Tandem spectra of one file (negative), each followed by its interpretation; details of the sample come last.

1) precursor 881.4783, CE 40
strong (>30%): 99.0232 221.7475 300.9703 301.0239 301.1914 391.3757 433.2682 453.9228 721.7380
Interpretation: Ion formula probably C44H73F3O12P-. This ion alone may not settle the call. RT = 480 s

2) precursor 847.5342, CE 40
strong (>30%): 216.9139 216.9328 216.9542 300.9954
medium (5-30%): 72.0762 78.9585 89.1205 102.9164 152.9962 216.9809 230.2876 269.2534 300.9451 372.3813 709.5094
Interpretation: Ion formula probably C44H80O13P-. Some main peaks are unassigned, so the spectrum may be mixed. RT = 481 s

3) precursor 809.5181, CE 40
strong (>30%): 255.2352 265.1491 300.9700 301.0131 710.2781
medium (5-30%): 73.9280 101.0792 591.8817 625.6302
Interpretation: Ion formula probably C41H78O13P-. Some main peaks are unassigned, so the spectrum may be mixed. The spectrum may be mixed. RT = 478 s

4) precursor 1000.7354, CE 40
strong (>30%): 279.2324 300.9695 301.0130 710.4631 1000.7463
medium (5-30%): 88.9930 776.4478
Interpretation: Ion formula probably C59H103NO9P-. RT = 478 s

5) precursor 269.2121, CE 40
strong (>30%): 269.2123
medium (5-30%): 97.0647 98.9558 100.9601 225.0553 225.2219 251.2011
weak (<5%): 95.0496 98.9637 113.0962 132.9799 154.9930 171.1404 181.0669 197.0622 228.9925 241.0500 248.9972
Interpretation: Unknown. RT = 478 s

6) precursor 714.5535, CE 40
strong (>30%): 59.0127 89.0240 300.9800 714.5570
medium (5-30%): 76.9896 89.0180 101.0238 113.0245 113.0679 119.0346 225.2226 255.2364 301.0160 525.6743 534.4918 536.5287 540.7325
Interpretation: Likely the lipid HexCer 34:1;O3 (C40H77NO9, [M-H]-). RT = 479 s

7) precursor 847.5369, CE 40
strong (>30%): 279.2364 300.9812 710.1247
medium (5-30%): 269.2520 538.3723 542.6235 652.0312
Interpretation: Ion formula probably C44H80O13P-. A better scan would help confirm this. RT = 478 s

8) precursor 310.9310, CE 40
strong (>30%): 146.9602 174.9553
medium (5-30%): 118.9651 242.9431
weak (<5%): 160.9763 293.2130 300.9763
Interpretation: Likely inorganic or metal-containing ion. RT = 479 s

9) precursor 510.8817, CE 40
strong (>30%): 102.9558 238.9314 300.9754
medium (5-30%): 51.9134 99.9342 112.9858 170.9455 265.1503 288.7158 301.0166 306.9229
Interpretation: Likely inorganic or metal-containing ion. RT = 480 s

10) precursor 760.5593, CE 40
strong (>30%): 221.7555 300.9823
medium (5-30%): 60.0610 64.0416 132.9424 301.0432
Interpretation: Ion formula probably C41H78NO11-. This ion alone may not settle the call. RT = 480 s

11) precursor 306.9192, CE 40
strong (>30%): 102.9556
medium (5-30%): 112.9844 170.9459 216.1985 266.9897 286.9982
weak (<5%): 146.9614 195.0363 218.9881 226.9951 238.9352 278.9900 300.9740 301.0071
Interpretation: Likely inorganic or metal-containing ion. RT = 480 s

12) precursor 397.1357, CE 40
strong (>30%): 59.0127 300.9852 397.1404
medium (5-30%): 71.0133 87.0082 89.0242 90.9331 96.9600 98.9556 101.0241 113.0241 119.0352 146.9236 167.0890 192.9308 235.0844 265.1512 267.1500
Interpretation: Not annotated. RT = 481 s

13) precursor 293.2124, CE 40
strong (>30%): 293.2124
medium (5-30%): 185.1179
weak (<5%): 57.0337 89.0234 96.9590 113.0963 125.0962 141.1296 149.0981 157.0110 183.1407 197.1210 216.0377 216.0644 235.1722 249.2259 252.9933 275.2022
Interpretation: Unassigned. RT = 480 s

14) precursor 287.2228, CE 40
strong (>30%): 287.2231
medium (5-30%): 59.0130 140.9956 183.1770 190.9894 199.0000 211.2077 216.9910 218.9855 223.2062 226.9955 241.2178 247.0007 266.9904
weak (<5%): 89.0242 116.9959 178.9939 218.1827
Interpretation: Precursor loses CH2O2 + H2O to 223.2062. RT = 480 s

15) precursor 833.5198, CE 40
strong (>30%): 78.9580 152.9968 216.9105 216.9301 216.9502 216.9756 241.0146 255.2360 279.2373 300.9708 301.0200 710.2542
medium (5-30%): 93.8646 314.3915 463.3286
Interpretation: Likely the lipid PI 34:2 (C43H79O13P, [M-H]-). Some main peaks are unassigned, so the spectrum may be mixed. RT = 478 s

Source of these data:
Organism: Triticum aestivum
Mass spectrometer: Thermo Q Exactive HF-X Orbitrap
Study design: Two high-quality wheat cultivars with different processing quality were compared by untargeted metabolomics of mature grains. The design compares cultivar ZM7698 with ZM22 (the control), with six replicates each, in positive and negative ionisation modes.
Strain: Zhoumai 22
Extract: 80% methanol
Material: grain
Method: negative polarity, C18
Run details: sample source: wheat grains
Study: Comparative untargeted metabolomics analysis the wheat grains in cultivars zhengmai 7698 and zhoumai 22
